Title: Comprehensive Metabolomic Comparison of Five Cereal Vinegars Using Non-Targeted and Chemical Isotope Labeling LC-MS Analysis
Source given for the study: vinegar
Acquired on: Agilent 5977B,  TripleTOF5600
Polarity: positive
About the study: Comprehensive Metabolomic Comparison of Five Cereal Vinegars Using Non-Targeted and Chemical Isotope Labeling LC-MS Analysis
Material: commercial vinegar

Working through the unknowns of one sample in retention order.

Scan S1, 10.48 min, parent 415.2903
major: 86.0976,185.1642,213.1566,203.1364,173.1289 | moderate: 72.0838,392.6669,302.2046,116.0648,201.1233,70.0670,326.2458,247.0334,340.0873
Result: Tentative composition C20H39N4O5+. A better scan would help confirm this.

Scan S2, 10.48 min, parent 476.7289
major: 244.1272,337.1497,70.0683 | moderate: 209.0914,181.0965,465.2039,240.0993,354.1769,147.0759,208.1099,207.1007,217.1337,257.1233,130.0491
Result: Small ions: 147.0759 C5H11N2O3+. Formula: undetermined. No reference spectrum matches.

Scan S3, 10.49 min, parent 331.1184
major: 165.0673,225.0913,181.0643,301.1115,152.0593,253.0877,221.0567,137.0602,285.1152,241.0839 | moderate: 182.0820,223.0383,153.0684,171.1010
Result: Neutral losses: CH2O2 to 285.1152. Ranked ion formulas (unconfirmed): C17H20N2O3P+, score 0.21. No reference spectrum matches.

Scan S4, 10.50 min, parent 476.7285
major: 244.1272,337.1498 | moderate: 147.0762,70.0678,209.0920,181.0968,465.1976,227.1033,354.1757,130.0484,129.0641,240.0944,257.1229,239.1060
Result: Small ions: 147.0762 C5H11N2O3+. Formula: undetermined. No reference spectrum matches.

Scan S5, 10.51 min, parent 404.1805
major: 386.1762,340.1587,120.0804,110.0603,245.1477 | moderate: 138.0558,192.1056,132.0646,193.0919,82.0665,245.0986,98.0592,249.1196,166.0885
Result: Small ions: 138.0558 C7H8NO2+, 132.0646 C5H10NO3+, 120.0804 C8H10N+. Possible markers: 120.0804 (phenylalanine immonium). Formula: undetermined. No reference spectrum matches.

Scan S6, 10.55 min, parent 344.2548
major: 86.0974 [C5H12N+],199.1819 [C11H23N2O+] | moderate: 280.1253,70.0666,227.1666 [C16H21N+•],137.0671,212.1286 [C11H18NO3+],326.1160,326.1491,227.1842 | minor: 185.1539 [C11H21O2+],156.0770 [C6H10N3O2+],231.1641,231.1791
Result: Tentative composition C17H34N3O4+. This spectrum alone may not be enough to confirm it.

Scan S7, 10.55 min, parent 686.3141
major: 447.2239 | moderate: 540.2507,217.1355,332.1566,668.3028 [C32H42N7O9+ (loss of H2O)],557.2828,314.1870 [C18H24N3O2+],581.2720 [C29H37N6O7+],478.2213,314.1444,540.2231,668.3251,304.1702 [C21H22NO+],350.1761
Result: Tentative composition C32H44N7O10+.
Structure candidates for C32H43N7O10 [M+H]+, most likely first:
- NC(=O)CCC(NC(=O)C1CCC(=O)N1)C(=O)N1CCCC1C(=O)N1CCCC1C(=O)NC(Cc1ccccc1)C(=O)NC(CO)C(=O)O 38%
- something else 62%

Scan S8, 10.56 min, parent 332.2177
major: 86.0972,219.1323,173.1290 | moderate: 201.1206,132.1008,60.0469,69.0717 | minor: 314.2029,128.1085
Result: Tentative composition C15H30N3O5+. Another ion of the same compound would help confirm this.

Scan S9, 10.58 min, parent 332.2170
major: 86.0975 [C5H12N+],219.1309,173.1281 [C8H17N2O2+],201.1228 [C9H17N2O3+] | moderate: 132.1036,60.0479,69.0708 [C5H9+] | minor: 332.2130,183.1140 [C9H15N2O2+]
Result: [M+H]+ of C15H29N3O5; a weak lead is Leu-Ser-Ile, CCC(C)C(NC(=O)C(CO)NC(=O)C(N)CC(C)C)C(=O)O or something close to it.
Structure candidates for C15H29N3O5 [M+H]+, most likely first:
- Ile-Ser-Ile, CCC(C)C(N)C(=O)NC(CO)C(=O)NC(C(=O)O)C(C)CC 11%
- Leu-Ser-Leu, CC(C)CC(N)C(=O)NC(CO)C(=O)NC(CC(C)C)C(=O)O 6%
- Ile-Ser-Leu, CCC(C)C(N)C(=O)NC(CO)C(=O)NC(CC(C)C)C(=O)O 4%
- Leu-Ser-Ile, CCC(C)C(NC(=O)C(CO)NC(=O)C(N)CC(C)C)C(=O)O 4%
- something else 75%

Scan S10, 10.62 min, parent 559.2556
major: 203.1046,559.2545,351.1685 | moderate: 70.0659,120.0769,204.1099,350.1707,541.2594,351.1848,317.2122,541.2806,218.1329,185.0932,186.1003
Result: Tentative composition C27H36N5O8+. The selected precursor is its M+1 isotope peak.

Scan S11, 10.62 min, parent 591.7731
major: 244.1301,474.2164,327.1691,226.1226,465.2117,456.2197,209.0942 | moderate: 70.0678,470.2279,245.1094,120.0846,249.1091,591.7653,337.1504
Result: Formula: undetermined. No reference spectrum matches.

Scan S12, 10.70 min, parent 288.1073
major: 224.0860,138.0182 [C6H4NO3+],206.0803 [C11H12NO3+ (loss of CH6O4)],156.0288 [C6H6NO4+],150.0188 [C7H4NO3+],178.0885 | moderate: 225.1181,67.0191 [C4H3O+],122.0248 [C6H4NO2+],155.1139,206.0628,174.0404 [C6H8NO5+],69.0714,270.1136
Result: Ion C12H18NO7+, likely [M+H]+ of C12H17NO7; structure open.

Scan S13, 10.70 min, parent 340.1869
major: 116.0713 [C5H10NO2+],70.0674,197.1275 [C10H17N2O2+] | moderate: 86.0979,84.0458 | minor: 129.0663 [C5H9N2O2+],225.1221 [C11H17N2O3+],141.0646
Result: Tentative composition C16H26N3O5+. This spectrum alone may not be enough to confirm it.

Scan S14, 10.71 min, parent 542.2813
major: 395.2324,367.2315 [C17H35O8+],86.0966 [C5H12N+],261.1409 [C18H17N2+],542.2812 [C24H40N5O9+ precursor] | moderate: 254.1510 [C12H20N3O3+],148.0579,69.0685,374.2301 [C17H32N3O6+] | minor: 199.1760,169.0591,70.0666,84.0456 [C4H6NO+],244.1283 [C10H18N3O4+]
Result: Ion C24H40N5O9+, likely [M+H]+ of C24H39N5O9; structure open.

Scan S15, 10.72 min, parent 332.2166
major: 173.1285 [C8H17N2O2+] | moderate: 86.0977 [C5H12N+],201.1214 | minor: 128.1055,60.0481,87.0564 [C3H7N2O+],245.1812
Result: Ion C15H30N3O5+, likely [M+H]+ of C15H29N3O5; structure open. A better scan would help confirm this.
Structure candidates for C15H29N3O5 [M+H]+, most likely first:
- Ile-Ser-Ile, CCC(C)C(N)C(=O)NC(CO)C(=O)NC(C(=O)O)C(C)CC 10%
- Leu-Ser-Leu, CC(C)CC(N)C(=O)NC(CO)C(=O)NC(CC(C)C)C(=O)O 5%
- Ile-Ser-Leu, CCC(C)C(N)C(=O)NC(CO)C(=O)NC(CC(C)C)C(=O)O 4%
- Leu-Ser-Ile, CCC(C)C(NC(=O)C(CO)NC(=O)C(N)CC(C)C)C(=O)O 4%
- something else 77%
